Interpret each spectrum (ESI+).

{"spectrumId": "S1", "charge": "1+", "parentMz": 400.2120, "ms2": [[55.0547, 7, "C4H7+"], [69.9344, 2], [71.0858, 3, "C5H11+"], [72.0812, 4, "C4H10N+"], [83.0491, 4, "C5H7O+"], [83.0855, 2, "C6H11+"], [85.0648, 4, "C5H9O+"], [86.0964, 5, "C5H12N+"], [91.8894, 8], [101.0598, 10, "C5H9O2+"], [102.8619, 3], [106.8847, 3], [106.9657, 3], [109.0646, 3, "C7H9O+"], [111.0441, 4, "C6H7O2+"], [126.0915, 3, "C7H12NO+"], [129.0547, 3, "C6H9O3+"], [133.9805, 2], [164.0711, 3, "C9H10NO2+"], [180.1019, 11, "C10H14NO2+"], [204.8208, 2], [289.1555, 3], [300.1593, 28, "C18H22NO3+"], [301.1632, 6], [301.1790, 3], [356.1508, 3], [361.0839, 5], [400.2119, 100, "C23H30NO5+ (precursor)"]]}
ID: Best ion formula, uncertain: C23H30NO5+. Confidence 0.60. RT = 191 s

{"spectrumId": "S2", "charge": "1+", "parentMz": 306.1790, "ms2": [[51.0450, 1], [53.9414, 1], [65.9923, 2], [72.0810, 3, "C4H10N+"], [81.0337, 2, "C5H5O+"], [85.0286, 3, "C4H5O2+"], [86.0964, 2, "C5H12N+"], [91.8887, 2], [97.0646, 2, "C6H9O+"], [127.0392, 8, "C6H7O3+"], [159.0919, 4, "C10H11N2+"], [163.0759, 2, "C10H11O2+"], [211.1445, 2, "C11H19N2O2+ loss of C3H6NNaO"], [226.8934, 2], [239.0268, 2], [288.8442, 2], [306.1790, 100, "C14H25N3NaO3+ (precursor)"]]}
ID: Best ion formula, uncertain: C14H25N3NaO3+. This ion alone may not settle the call. Confidence 0.75. RT = 41 s

{"spectrumId": "S3", "charge": "1+", "parentMz": 286.1435, "ms2": [[55.0547, 6, "C4H7+"], [70.0655, 12, "C4H8N+"], [71.0495, 9, "C4H7O+"], [72.0811, 8, "C4H10N+"], [74.0603, 7, "C3H8NO+"], [74.0835, 5], [77.9713, 5], [81.0337, 5, "C5H5O+"], [83.0492, 5, "C5H7O+"], [84.0809, 14, "C5H10N+"], [86.0965, 21, "C5H12N+"], [101.0598, 19, "C5H9O2+"], [111.1169, 7, "C8H15+"], [115.0867, 5], [122.0967, 6, "C8H12N+"], [128.0709, 9, "C6H10NO2+"], [130.0867, 10, "C6H12NO2+"], [140.0712, 9, "C7H10NO2+"], [146.0168, 6], [163.8592, 6], [177.0549, 9, "C10H9O3+"], [186.0915, 26, "C12H12NO+"], [191.0703, 7, "C11H11O3+ loss of C6H9N"], [208.8832, 9], [213.7920, 5], [218.7897, 5], [264.8713, 5], [286.1439, 100, "C17H20NO3+ (precursor)"]]}
ID: Ion C17H20NO3+, likely [M+H]+ of C17H19NO3; structure open. Confidence 0.80. RT = 136 s
